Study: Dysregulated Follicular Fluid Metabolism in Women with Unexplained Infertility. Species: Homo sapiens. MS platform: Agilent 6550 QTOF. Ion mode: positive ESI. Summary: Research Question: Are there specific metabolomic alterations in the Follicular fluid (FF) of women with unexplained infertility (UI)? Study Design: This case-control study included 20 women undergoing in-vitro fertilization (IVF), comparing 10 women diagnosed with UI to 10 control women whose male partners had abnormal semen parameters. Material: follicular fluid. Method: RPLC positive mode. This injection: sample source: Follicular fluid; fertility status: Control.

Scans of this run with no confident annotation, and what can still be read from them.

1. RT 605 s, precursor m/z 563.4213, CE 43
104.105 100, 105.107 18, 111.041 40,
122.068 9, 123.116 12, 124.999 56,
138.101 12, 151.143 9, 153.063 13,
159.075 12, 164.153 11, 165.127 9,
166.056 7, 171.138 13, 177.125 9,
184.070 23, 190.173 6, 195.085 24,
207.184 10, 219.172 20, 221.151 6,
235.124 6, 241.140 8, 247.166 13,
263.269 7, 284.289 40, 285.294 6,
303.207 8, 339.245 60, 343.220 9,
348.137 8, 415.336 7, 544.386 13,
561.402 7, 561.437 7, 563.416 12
By mass alone: 138.101 C7H12N3+, 123.116 C9H15+. No confident formula. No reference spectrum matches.

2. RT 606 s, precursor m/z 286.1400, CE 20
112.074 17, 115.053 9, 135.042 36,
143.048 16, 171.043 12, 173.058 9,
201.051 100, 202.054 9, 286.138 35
Ion formula C17H20NO3+; adduct and structure open. This scan alone may not settle the call. Some main peaks are unassigned, so the spectrum may be mixed.

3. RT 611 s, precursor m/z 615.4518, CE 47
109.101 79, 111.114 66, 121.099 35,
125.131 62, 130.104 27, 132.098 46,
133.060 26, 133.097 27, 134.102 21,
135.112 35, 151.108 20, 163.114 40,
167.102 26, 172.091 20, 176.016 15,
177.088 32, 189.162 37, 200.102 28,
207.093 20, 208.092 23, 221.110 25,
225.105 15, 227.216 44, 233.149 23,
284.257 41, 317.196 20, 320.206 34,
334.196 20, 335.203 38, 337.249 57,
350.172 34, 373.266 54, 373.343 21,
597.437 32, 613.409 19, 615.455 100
By mass alone: 125.131 C9H17+, 109.101 C8H13+. No confident formula. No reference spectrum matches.
